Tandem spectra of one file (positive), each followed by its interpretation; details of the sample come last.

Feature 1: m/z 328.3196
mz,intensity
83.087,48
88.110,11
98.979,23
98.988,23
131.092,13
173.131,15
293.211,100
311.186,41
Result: Best ion formula, uncertain: C20H42NO2+. RT = 180 s

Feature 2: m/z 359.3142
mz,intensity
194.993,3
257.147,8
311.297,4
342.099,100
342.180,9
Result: Best ion formula, uncertain: C21H43O4+. Some main peaks are unassigned, so the spectrum may be mixed. RT = 181 s

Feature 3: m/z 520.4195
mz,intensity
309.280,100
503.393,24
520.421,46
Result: The ion is C28H58NO7+. This scan alone may not settle the call. Some main peaks are unassigned, so the spectrum may be mixed. RT = 181 s

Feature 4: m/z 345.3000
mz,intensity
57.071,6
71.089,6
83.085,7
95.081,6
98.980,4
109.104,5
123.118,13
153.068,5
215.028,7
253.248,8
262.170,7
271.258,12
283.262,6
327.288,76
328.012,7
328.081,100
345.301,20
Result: Best ion formula, uncertain: C20H41O4+. This scan alone may not settle the call. RT = 182 s

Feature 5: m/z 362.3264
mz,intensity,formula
95.087,4,
109.102,4,
253.252,19,C17H33O+
271.265,5,
283.260,11,
327.288,100,C20H39O3+ (H2O + NH3 lost)
345.300,57,C20H41O4+ (NH3 lost)
362.331,10,
Result: Likely the lipid MG 17:0 (C20H40O4, [M+NH4]+). RT = 183 s

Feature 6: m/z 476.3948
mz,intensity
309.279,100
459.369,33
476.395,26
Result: The ion is C26H54NO6+. This scan alone may not settle the call. Some main peaks are unassigned, so the spectrum may be mixed. RT = 183 s

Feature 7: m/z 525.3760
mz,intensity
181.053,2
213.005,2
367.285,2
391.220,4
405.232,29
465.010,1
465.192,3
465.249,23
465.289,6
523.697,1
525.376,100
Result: Best ion formula, uncertain: C28H54NaO7+. This ion alone may not settle the call. RT = 184 s

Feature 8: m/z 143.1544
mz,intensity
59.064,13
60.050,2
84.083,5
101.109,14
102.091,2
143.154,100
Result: Best ion formula, uncertain: C8H19N2+. This spectrum alone may not be enough to confirm it. RT = 185 s

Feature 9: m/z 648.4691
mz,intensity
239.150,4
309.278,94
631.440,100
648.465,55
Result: Candidate ion formulas, none certain: C38H63N3NaO4+ 0.23. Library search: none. RT = 189 s

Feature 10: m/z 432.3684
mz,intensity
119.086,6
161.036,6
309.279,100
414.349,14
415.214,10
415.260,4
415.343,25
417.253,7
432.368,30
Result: Best ion formula, uncertain: C24H50NO5+. Some main peaks are unassigned, so the spectrum may be mixed. RT = 193 s

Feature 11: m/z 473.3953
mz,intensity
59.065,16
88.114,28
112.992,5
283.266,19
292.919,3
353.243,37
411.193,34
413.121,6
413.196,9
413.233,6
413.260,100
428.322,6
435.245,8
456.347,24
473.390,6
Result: Best ion formula, uncertain: C26H53N2O5+. This ion alone may not settle the call. RT = 194 s

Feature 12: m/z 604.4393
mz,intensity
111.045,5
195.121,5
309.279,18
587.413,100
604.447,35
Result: Precursor loses NH3 to 587.413. Candidate ion formulas, none certain: C32H62NO9+ 0.64. If right, neutral C32H58O9, [M+NH4]+. Under C32H62NO9+: main product ions: 587.413 C32H59O9+, 309.279 C20H37O2+, 195.121 C8H19O5+, 111.045 C6H7O2+. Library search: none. RT = 197 s

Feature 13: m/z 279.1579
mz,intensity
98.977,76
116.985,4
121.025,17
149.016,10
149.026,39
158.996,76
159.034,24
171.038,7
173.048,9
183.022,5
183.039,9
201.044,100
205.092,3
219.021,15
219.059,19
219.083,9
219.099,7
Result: Best ion formula, uncertain: C16H23O4+. May be an in-source fragment. Some main peaks are unassigned, so the spectrum may be mixed. RT = 197 s

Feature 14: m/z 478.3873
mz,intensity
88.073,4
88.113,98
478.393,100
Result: Best ion formula, uncertain: C29H52NO4+. This scan alone may not settle the call. RT = 199 s

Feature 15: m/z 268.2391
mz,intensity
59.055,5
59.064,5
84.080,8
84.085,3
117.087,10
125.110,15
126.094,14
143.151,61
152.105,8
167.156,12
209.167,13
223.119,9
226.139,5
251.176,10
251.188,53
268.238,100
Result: Precursor loses C3H9N to 209.167. Fragments with one fitting formula: 84.080 C5H10N+. No confident formula. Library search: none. RT = 201 s

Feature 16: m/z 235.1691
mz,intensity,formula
57.072,3,
98.974,2,
115.968,3,
117.068,1,
123.039,1,
129.071,1,
175.090,1,
179.107,12,C11H15O2+ (C4H8 lost)
218.100,2,
235.168,100,C15H23O2+ precursor
Result: Tentatively 3,5-Ditert-butyl-4-hydroxybenzaldehyde, CC(C)(C)c1cc(C=O)cc(C(C)(C)C)c1O or a related isomer (C15H22O2, [M+H]+). RT = 203 s.
Possible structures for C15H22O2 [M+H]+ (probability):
- 3,5-Ditert-butyl-4-hydroxybenzaldehyde, CC(C)(C)c1cc(C=O)cc(C(C)(C)C)c1O: 0.34
- 3,5-Di-tert-butylsalicylaldehyde, CC(C)(C)c1cc(C=O)c(O)c(C(C)(C)C)c1: 0.16
- something else: 0.50

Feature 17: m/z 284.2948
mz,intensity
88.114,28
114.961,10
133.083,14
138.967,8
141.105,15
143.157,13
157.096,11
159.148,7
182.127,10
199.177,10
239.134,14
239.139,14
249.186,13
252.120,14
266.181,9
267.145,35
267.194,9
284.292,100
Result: Best ion formula, uncertain: C18H38NO+. RT = 203 s

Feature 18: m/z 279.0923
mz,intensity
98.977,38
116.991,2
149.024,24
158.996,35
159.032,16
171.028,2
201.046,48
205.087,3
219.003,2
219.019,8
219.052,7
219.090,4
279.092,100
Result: [M+H]+ of C18H15OP: Triphenylphosphine oxide, O=P(c1ccccc1)(c1ccccc1)c1ccccc1, or an isomer much like it. RT = 208 s

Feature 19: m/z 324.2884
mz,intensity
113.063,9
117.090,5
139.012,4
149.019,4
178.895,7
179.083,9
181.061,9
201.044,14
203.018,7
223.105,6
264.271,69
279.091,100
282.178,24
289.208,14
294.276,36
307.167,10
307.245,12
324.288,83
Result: Best ion formula, uncertain: C20H38NO2+. RT = 208 s

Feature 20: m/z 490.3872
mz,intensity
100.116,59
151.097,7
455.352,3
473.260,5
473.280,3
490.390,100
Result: Best ion formula, uncertain: C30H52NO4+. This scan alone may not settle the call. RT = 209 s

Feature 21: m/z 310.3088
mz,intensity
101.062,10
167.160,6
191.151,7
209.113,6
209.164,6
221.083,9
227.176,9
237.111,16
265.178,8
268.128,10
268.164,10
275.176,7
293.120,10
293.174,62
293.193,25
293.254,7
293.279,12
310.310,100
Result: Best ion formula, uncertain: C20H40NO+. This scan alone may not settle the call. RT = 212 s

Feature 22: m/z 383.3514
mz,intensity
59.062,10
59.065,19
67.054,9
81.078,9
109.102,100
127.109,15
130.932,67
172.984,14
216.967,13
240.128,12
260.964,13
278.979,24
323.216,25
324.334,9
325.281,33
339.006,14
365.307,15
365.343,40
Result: Best ion formula, uncertain: C24H47O3+. RT = 214 s

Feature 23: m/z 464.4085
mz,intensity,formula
74.099,9,
165.091,100,C10H13O2+
205.121,5,C13H17O2+
423.324,30,
429.071,4,
429.373,92,C29H49O2+ (H2O + NH3 lost)
447.098,7,
447.277,11,
447.292,14,
464.409,17,C29H54NO3+ precursor
Result: C29H54NO3+; most likely C29H50O3 as [M+NH4]+. No structure assigned. RT = 214 s.
Possible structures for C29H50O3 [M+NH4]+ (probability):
- Cc1c(C)c2c(c(C)c1O)CCC(C)(CCCC(C)CCCC(C)CCCC(C)(C)O)O2: 0.25
- 13-hydroxy-alpha-tocopherol, Cc1c(C)c2c(c(C)c1O)CCC(C)(CCCC(C)CCCC(C)CCCC(C)CO)O2: 0.09
- Tocopherylquinone, CC1=C(C)C(=O)C(CCC(C)(O)CCCC(C)CCCC(C)CCCC(C)C)=C(C)C1=O: 0.08
- Cc1c(C)c2c(c(C)c1O)CCC(C)(CCCC(C)CCCC(C)CCC(O)C(C)C)O2: 0.05
- Cc1c(C)c(O)c(C=CC(C)CCCC(C)CCCC(C)CCCC(C)(C)O)c(C)c1O: 0.04
- something else: 0.49

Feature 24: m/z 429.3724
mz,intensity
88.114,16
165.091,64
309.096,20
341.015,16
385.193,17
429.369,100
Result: Best ion formula, uncertain: C29H49O2+. This scan alone may not settle the call. RT = 217 s

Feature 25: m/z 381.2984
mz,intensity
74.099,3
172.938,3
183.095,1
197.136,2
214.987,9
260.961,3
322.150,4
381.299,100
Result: Best ion formula, uncertain: C21H42NaO4+. This ion alone may not settle the call. RT = 218 s

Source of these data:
Organism or sample type: Homo sapiens
Method: positive ion mode
Time: 7 days
Dose: 1 uM
Material: white adipose tissue
Data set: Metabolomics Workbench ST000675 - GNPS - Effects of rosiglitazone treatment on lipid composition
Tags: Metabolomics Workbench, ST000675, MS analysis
